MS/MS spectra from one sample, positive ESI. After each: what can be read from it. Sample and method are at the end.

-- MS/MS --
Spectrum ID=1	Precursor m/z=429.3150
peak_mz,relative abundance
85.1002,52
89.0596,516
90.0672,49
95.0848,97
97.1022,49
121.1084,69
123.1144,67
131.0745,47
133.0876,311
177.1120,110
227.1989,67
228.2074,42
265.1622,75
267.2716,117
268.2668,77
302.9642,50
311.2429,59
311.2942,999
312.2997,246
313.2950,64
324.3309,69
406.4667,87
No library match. No formula scored well. Fragments with one fitting formula: 95.0848 C7H11+, 89.0596 C4H9O2+, 85.1002 C6H13+. tR 476 s.

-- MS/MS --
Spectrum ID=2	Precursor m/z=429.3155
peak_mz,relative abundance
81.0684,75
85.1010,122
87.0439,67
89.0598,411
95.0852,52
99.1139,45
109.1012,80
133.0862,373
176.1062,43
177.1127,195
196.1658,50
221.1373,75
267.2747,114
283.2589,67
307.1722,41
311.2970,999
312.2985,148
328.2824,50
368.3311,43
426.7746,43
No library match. No formula scored well. Fragments with one fitting formula: 109.1012 C8H13+, 95.0852 C7H11+, 89.0598 C4H9O2+, 87.0439 C4H7O2+, 85.1010 C6H13+. tR 477 s.

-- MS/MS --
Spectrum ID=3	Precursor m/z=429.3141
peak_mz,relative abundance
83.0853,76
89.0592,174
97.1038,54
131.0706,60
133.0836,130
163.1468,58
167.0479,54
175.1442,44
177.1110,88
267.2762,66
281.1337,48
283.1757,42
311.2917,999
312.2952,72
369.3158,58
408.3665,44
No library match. No formula scored well. Fragments with one fitting formula: 131.0706 C6H11O3+, 89.0592 C4H9O2+, 83.0853 C6H11+. tR 478 s.

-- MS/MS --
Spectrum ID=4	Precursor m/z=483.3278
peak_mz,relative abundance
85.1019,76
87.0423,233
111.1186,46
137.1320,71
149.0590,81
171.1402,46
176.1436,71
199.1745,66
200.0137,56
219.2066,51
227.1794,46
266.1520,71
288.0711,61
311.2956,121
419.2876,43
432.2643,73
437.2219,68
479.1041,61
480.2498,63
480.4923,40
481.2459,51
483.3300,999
Tentative composition C25H48NaO7+. Another ion of the same compound would help confirm this. tR 479 s.

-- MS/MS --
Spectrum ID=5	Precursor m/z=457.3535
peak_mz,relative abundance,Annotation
87.0459,62,
109.1016,45,C8H13+
117.0909,57,C6H13O2+
125.0951,51,C8H13O+
143.0880,53,
311.2920,999,C20H39O2+ (C6H10O4 lost)
312.2965,166,
313.3036,117,
367.1613,64,
376.1064,45,
455.3366,64,
455.3722,62,
457.3535,509,C26H49O6+ (precursor)
Tentative composition C26H49O6+. This scan alone may not settle the call. tR 483 s.

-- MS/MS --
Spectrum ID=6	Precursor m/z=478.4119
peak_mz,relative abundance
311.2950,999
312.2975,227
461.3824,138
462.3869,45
Composition C26H56NO6+; not identified further. Much of the strong signal is not assigned to this ion. tR 488 s.

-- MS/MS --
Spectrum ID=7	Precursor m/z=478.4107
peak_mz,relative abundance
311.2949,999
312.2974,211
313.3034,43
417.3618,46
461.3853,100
Composition C26H56NO6+; not identified further. Much of the strong signal is not assigned to this ion. tR 490 s.

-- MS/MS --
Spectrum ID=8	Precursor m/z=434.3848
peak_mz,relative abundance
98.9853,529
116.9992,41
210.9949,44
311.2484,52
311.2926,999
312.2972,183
Tentative composition C24H52NO5+. This scan alone may not settle the call. Much of the strong signal is not assigned to this ion. tR 492 s.

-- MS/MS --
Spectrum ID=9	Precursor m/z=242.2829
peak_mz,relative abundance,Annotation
85.1009,104,C6H13+ (C10H23N lost)
109.0674,18,
127.1474,21,C9H19+ (C7H17N lost)
172.1128,23,
242.2851,999,C16H36N+ (precursor)
Tentative composition C16H36N+. tR 494 s.

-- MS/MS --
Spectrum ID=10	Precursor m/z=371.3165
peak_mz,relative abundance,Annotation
83.0499,50,C5H7O+
91.0587,53,
101.0596,169,C5H9O2+
111.0444,324,C6H7O2+
113.1347,71,
129.0548,999,C6H9O3+
147.0665,621,
241.1784,140,C14H25O3+ (C8H18O lost)
259.1890,86,C14H27O4+ (C8H16 lost)
369.3263,62,
371.3132,72,C22H43O4+ (precursor)
Composition C22H43O4+; not identified further. This scan alone may not settle the call. tR 499 s.

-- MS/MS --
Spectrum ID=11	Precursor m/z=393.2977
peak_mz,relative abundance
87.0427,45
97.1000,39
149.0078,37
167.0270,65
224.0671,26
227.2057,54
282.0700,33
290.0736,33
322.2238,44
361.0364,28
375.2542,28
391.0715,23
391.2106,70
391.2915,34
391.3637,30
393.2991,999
Tentative composition C24H41O4+. This scan alone may not settle the call. tR 499 s.

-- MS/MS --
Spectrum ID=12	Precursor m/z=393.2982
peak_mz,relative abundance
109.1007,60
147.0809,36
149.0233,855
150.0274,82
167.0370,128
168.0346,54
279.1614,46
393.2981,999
Ion C22H42NaO4+, likely [M+Na]+ of C22H42O4; structure open. tR 501 s.

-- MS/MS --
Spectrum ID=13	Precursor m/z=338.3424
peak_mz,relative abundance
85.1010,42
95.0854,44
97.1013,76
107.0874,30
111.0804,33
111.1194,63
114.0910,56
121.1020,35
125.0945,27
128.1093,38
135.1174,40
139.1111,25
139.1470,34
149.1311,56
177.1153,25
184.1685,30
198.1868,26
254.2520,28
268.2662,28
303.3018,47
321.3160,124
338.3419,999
A weak lead: FA 22:1 amide, C22H43NO, [M+H]+. tR 503 s.

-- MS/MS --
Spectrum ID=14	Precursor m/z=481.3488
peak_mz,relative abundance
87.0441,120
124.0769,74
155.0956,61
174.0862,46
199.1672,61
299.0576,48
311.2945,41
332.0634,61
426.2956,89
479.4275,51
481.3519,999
Tentative composition C26H50NaO6+. Another ion of the same compound would help confirm this. tR 504 s.

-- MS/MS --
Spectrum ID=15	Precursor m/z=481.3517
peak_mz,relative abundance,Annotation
87.0449,247,C4H7O2+
88.0423,32,
111.1091,58,
175.1324,47,C9H19O3+
175.1480,49,C13H19+
229.2013,45,
327.9783,30,
370.9772,43,
410.2416,43,
479.2593,43,
481.3490,999,C26H50NaO6+ (precursor)
Tentative composition C26H50NaO6+. Another ion of the same compound would help confirm this. tR 505 s.

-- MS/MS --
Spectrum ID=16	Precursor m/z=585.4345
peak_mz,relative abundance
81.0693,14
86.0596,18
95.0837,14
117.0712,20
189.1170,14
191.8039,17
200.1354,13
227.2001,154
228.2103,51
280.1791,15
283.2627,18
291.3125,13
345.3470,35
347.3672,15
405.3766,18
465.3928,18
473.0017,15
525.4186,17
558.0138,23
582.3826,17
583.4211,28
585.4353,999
Tentative composition C33H61O8+. This scan alone may not settle the call. tR 511 s.

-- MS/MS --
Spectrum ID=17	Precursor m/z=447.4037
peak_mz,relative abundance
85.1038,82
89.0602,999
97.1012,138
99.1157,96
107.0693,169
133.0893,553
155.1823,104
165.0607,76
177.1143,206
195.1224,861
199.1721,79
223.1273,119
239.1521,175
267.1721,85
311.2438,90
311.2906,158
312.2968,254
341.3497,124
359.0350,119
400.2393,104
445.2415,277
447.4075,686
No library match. No formula scored well. Fragments with one fitting formula: 107.0693 C4H11O3+, 99.1157 C7H15+, 97.1012 C7H13+, 89.0602 C4H9O2+. tR 511 s.

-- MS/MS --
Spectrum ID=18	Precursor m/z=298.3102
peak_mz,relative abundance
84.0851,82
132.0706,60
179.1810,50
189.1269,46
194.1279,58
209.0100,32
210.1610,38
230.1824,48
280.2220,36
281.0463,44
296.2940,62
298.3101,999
Tentative composition C19H40NO+. tR 513 s.

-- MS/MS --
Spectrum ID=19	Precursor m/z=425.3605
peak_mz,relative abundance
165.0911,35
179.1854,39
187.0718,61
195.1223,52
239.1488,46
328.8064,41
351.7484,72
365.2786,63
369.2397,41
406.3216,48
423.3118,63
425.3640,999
Tentative composition C26H49O4+. This scan alone may not settle the call. tR 514 s.

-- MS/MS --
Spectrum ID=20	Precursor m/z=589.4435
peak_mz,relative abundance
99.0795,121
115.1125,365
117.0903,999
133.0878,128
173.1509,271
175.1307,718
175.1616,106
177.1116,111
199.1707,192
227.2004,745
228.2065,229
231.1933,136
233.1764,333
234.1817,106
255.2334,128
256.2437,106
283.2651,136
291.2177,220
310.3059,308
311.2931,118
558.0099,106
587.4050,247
Tentative composition C36H61O6+. This scan alone may not settle the call. tR 515 s.

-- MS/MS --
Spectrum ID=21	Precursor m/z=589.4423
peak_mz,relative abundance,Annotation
87.0442,222,C4H7O2+
115.1117,887,C7H15O+
117.0908,991,C6H13O2+
133.0874,259,
145.1227,199,C8H17O2+
159.1352,127,
173.1145,135,
173.1551,724,
174.1532,142,
175.1334,999,C9H19O3+
188.0986,114,
199.1689,254,C12H23O2+
227.2020,404,
231.1907,132,
233.1752,580,C12H25O4+
234.1854,310,
310.3136,194,
555.4075,155,
585.9144,160,
586.0506,383,
586.4045,243,
587.4031,150,
Tentative composition C36H61O6+. This scan alone may not settle the call. tR 515 s.

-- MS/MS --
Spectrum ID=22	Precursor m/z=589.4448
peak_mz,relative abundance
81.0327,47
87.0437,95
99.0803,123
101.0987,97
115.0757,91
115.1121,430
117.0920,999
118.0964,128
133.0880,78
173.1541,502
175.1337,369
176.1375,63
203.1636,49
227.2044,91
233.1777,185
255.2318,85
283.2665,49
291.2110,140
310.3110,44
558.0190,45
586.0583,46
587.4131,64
Tentative composition C36H61O6+. This scan alone may not settle the call. tR 517 s.

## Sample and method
Source: Homo sapiens
Instrument: maXis
Study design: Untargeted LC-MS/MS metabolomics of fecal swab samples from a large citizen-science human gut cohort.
Sample: clinical group: unhealthy (not otherwise specified); extract: 90% ethanol, resuspended in 50% methanol; material: feces
Title: AmericanGut3K dataset
Tags: Fecal
